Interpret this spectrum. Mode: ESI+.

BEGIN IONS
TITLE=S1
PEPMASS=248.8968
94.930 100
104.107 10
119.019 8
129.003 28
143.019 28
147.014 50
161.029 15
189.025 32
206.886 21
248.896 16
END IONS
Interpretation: Neutral losses: C2H2O to 206.886. Formula: undetermined. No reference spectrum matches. Retention time: 0.3 min.

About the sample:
Source given for the study: environmental samples
Mass spectrometer: Q Exactive
Method: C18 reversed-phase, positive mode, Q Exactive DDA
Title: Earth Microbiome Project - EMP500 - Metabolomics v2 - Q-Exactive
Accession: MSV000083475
